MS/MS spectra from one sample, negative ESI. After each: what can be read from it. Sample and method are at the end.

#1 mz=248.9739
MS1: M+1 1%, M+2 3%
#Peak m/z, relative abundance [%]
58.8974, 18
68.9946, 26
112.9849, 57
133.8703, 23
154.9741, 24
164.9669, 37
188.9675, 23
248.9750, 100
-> Reads as inorganic or metal-containing ion. (p = 0.65). Retention 540 s. Collision energy 30.

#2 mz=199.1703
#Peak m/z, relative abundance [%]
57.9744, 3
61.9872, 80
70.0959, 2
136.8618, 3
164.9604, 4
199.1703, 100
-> Ion formula C12H23O2-; adduct and structure open. The spectrum may be mixed. Retention 525 s. Collision energy 30.

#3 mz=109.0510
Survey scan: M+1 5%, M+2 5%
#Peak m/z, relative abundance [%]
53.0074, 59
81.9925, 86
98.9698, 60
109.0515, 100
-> Best ion formula, uncertain: C3H9O4-. A better scan would help confirm this. Some main peaks are unassigned, so the spectrum may be mixed. Retention 541 s. Collision energy 30.

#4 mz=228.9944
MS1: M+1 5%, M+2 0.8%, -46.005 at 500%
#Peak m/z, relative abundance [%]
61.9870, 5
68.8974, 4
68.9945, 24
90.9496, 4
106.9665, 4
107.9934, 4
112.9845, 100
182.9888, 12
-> Ion formula C4H3F6O4-; adduct and structure open. This ion alone may not settle the call. Retention 529 s. Collision energy 30.

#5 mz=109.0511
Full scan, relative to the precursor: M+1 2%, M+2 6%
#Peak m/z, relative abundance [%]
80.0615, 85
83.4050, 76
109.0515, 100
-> Best ion formula, uncertain: C3H9O4-. A better scan would help confirm this. Some main peaks are unassigned, so the spectrum may be mixed. Retention 516 s. Collision energy 30.

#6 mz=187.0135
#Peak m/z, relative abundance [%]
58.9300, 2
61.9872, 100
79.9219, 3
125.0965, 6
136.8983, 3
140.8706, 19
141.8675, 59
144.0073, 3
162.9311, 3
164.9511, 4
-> Reads as inorganic or metal-containing ion. (p = 0.80) The spectrum may be mixed. Retention 520 s. Collision energy 30.

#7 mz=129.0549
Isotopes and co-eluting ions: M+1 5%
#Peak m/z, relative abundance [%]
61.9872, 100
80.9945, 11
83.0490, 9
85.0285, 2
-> Best ion formula, uncertain: C6H9O3-. Some main peaks are unassigned, so the spectrum may be mixed. Retention 517 s. Collision energy 30.

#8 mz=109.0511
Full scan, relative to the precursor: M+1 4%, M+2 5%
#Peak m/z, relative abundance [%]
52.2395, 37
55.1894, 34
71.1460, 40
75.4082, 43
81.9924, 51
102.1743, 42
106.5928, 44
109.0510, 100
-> Best ion formula, uncertain: C3H9O4-. A better scan would help confirm this. Some main peaks are unassigned, so the spectrum may be mixed. Retention 525 s. Collision energy 30.

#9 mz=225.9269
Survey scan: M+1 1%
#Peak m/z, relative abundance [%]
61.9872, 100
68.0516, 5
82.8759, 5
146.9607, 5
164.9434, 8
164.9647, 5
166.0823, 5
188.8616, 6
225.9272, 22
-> Reads as inorganic or metal-containing ion. A better scan would help confirm this. (p = 0.78). Retention 516 s. Collision energy 30.

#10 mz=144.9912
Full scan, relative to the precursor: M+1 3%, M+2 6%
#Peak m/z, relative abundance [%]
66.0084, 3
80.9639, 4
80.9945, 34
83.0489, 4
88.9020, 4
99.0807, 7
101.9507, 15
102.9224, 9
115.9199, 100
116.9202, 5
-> Reads as inorganic or metal-containing ion. (p = 0.80). Retention 530 s. Collision energy 30.

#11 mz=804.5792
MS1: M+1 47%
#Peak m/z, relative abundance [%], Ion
59.9523, 4, 
78.9579, 6, 
82.8704, 5, 
164.9693, 8, 
168.0435, 5, C4H11NO4P-
191.9941, 5, 
202.8852, 5, 
253.2200, 6, 
255.2335, 59, C16H31O2-
281.2494, 100, C18H33O2-
341.3351, 6, 
589.3329, 6, 
788.4379, 10, 
-> Probably PC 34:1, C42H82NO8P, as [M+HCOO]-. (p = 0.87). Retention 539 s. Collision energy 30.

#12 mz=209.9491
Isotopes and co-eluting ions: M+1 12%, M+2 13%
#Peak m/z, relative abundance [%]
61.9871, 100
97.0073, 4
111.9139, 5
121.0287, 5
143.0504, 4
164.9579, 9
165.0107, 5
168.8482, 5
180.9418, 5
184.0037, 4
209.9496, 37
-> Reads as inorganic or metal-containing ion. A better scan would help confirm this. (p = 0.78). Retention 529 s. Collision energy 30.

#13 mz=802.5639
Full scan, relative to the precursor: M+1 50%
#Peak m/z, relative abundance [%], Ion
83.0113, 9, 
97.0255, 9, 
164.9625, 18, 
189.8308, 10, 
238.0736, 11, C11H12NO5-
253.2183, 100, C16H29O2-
281.2491, 51, C18H33O2-
310.7361, 12, 
341.3124, 12, 
659.8951, 16, 
751.3713, 12, 
788.3706, 14, 
-> Ion formula C43H81NO10P-; adduct and structure open. Class: Glycerophospholipids. A better scan would help confirm this. (p = 0.98). Retention 532 s. Collision energy 30.

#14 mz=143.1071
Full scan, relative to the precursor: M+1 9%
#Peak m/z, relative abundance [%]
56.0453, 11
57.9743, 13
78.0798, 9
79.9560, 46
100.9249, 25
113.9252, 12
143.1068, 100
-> Reads as inorganic or metal-containing ion. (p = 0.80). Retention 531 s. Collision energy 30.

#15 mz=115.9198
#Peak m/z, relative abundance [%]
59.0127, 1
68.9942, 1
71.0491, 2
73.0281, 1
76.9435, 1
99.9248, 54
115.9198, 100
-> Reads as inorganic or metal-containing ion. A better scan would help confirm this. (p = 0.78). Retention 528 s. Collision energy 30.

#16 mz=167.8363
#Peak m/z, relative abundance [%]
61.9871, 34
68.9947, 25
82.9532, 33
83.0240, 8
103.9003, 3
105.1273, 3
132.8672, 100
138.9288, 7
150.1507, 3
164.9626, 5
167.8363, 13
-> Reads as inorganic or metal-containing ion. (p = 0.80). Retention 517 s. Collision energy 30.

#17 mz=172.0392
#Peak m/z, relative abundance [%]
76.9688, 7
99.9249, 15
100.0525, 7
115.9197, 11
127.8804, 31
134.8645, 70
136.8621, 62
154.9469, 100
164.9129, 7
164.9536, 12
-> Reads as inorganic or metal-containing ion. (p = 0.80) The spectrum may be mixed. Retention 526 s. Collision energy 30.

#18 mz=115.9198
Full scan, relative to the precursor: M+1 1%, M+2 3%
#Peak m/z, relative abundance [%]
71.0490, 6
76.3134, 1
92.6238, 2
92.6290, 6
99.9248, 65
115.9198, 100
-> Reads as inorganic or metal-containing ion. A better scan would help confirm this. (p = 0.78). Retention 534 s. Collision energy 30.

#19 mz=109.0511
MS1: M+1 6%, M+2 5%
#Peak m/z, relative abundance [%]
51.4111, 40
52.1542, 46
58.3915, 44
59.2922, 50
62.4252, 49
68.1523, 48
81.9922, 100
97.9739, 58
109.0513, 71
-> Best ion formula, uncertain: C3H9O4-. A better scan would help confirm this. Some main peaks are unassigned, so the spectrum may be mixed. Retention 533 s. Collision energy 30.

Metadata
Species: Homo sapiens
MS platform: Thermo Q Exactive Orbitrap
Strain: T24 bladder cancer cell line
Time: 24 h
Material: cultured cells
Method: negative mode, reversed phase
Sample: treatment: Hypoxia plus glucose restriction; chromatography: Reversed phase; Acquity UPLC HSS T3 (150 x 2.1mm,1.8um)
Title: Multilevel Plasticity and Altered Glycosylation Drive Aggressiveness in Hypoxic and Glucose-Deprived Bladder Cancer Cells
